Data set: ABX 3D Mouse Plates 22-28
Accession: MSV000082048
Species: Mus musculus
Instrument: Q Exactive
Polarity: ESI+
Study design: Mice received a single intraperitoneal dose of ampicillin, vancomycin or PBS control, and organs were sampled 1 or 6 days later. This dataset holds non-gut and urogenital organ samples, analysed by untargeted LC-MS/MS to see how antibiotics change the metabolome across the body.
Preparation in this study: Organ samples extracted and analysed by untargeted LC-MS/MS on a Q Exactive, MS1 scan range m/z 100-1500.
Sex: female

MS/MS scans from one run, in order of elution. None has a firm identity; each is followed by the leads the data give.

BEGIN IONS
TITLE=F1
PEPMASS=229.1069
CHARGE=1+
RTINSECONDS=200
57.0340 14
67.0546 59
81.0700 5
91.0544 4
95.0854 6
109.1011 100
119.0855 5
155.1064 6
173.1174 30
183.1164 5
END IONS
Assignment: Mass differences fit C6H10O5 to 67.0546. Formula candidates: C11H17O5+ 0.66. The first would be C11H16O5 as [M+H]+. Assuming C11H17O5+: fragments: 173.1174 C9H17O3+, 155.1064 C9H15O2+, 119.0855 C9H11+, 109.1011 C8H13+, 95.0854 C7H11+, 91.0544 C7H7+, 81.0700 C6H9+, 67.0546 C5H7+, 57.0340 C3H5O+. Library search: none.

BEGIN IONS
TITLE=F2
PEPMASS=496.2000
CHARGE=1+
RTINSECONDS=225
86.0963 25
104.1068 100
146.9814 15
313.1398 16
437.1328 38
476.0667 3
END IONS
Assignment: Small ions: 104.1068 C5H14NO+, 86.0963 C5H12N+. Formula: undetermined. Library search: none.

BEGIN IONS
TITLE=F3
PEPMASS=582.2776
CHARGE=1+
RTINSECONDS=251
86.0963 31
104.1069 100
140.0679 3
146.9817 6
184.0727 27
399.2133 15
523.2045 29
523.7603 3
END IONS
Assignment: Mass differences fit C3H9N to 523.2045. Small ions: 104.1069 C5H14NO+, 86.0963 C5H12N+. Formula: undetermined. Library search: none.

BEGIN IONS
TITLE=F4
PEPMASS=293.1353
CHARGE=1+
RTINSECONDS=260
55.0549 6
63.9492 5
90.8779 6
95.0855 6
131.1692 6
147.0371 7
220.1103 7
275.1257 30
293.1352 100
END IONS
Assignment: Ion formula probably C14H22NaO5+. (p = 0.84).
Assigned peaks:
  55.0549: C4H7+
  95.0855: C7H11+
  275.1257: C14H20NaO4+ loss of H2O
  293.1352: precursor

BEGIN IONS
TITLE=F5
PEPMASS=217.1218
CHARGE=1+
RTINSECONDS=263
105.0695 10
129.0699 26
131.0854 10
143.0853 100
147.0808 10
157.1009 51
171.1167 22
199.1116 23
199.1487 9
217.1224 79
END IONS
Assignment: The ion is C14H17O2+. This scan alone may not settle the call. (p = 0.96).
Assigned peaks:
  105.0695: C8H9+
  129.0699: C10H9+ loss of C4H8O2
  131.0854: C10H11+ loss of C4H6O2
  143.0853: C11H11+ loss of C3H6O2
  147.0808: C10H11O+ loss of C4H6O
  157.1009: C12H13+ loss of C2H4O2
  171.1167: C13H15+ loss of CH2O2
  199.1116: C14H15O+ loss of H2O
  217.1224: precursor

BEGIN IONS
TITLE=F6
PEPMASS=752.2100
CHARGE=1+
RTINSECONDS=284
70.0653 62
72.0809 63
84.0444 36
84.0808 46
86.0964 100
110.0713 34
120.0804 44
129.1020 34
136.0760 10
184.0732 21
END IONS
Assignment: Small ions: 136.0760 C8H10NO+, 129.1020 C6H13N2O+, 120.0804 C8H10N+, 110.0713 C5H8N3+, 86.0964 C5H12N+, 84.0808 C5H10N+, 84.0444 C4H6NO+, 72.0809 C4H10N+, 70.0653 C4H8N+. Formula candidates: C28H34N9O16+ 0.09. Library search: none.

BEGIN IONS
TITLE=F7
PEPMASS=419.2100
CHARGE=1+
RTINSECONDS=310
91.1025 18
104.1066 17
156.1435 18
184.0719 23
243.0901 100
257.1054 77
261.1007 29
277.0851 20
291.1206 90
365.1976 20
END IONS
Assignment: Small ions: 104.1066 C5H14NO+. Formula candidates: C21H31N4O3S+ 0.18. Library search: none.

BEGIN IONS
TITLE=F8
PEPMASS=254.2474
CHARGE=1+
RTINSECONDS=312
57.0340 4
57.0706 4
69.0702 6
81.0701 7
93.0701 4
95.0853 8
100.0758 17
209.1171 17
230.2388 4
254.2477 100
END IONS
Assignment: Ion formula probably C16H32NO+. (p = 0.88).
Assigned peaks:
  57.0340: C3H5O+
  57.0706: C4H9+
  69.0702: C5H9+
  81.0701: C6H9+
  93.0701: C7H9+
  95.0853: C7H11+
  100.0758: C5H10NO+
  254.2477: precursor

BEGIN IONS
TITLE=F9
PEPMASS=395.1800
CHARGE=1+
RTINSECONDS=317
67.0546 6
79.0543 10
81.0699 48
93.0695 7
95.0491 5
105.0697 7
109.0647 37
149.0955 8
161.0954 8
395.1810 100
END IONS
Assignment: Small ions: 109.0647 C7H9O+, 105.0697 C8H9+, 95.0491 C6H7O+, 93.0695 C7H9+, 81.0699 C6H9+, 79.0543 C6H7+, 67.0546 C5H7+. Formula: undetermined. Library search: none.

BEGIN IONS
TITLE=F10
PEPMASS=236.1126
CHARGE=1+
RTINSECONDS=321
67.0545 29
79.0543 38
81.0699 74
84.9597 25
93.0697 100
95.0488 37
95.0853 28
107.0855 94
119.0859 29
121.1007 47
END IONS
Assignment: Tentatively triacetin, CC(=O)OCC(COC(C)=O)OC(C)=O (C9H14O6, [M+NH4]+). Another ion of the same compound would help confirm this. (p = 0.54).
Assigned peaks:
  67.0545: C5H7+
  79.0543: C6H7+
  81.0699: C6H9+
  93.0697: C7H9+
  95.0488: C6H7O+
  95.0853: C7H11+
  107.0855: C8H11+

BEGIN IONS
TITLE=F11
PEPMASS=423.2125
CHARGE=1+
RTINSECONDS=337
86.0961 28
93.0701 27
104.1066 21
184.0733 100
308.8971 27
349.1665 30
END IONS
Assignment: Small ions: 104.1066 C5H14NO+, 93.0701 C7H9+, 86.0961 C5H12N+. Formula: undetermined. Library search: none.

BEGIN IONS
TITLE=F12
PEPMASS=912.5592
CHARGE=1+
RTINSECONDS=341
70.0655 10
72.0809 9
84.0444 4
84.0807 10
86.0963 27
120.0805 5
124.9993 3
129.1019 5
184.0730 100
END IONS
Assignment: Small ions: 129.1019 C6H13N2O+, 86.0963 C5H12N+, 84.0807 C5H10N+, 72.0809 C4H10N+, 70.0655 C4H8N+. Formula: undetermined. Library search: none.

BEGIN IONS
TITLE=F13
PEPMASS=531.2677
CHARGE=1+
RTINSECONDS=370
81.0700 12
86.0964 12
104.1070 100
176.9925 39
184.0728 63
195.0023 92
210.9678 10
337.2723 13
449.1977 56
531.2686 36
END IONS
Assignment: Small ions: 104.1070 C5H14NO+, 86.0964 C5H12N+, 81.0700 C6H9+. Formula: undetermined. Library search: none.

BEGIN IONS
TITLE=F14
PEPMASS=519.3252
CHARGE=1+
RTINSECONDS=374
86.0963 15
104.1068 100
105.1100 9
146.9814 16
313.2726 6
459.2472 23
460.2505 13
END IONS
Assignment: Tentatively the lipid LPC 16:0 (C24H50NO7P, [M+Na]+). The selected precursor is its M+1 isotope peak. (p = 0.54)

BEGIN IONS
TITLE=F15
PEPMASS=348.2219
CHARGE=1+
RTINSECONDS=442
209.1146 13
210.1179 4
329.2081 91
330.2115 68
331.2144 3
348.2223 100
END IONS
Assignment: Ion formula probably C19H32NaO4+. The selected precursor is its M+1 isotope peak. (p = 0.86)
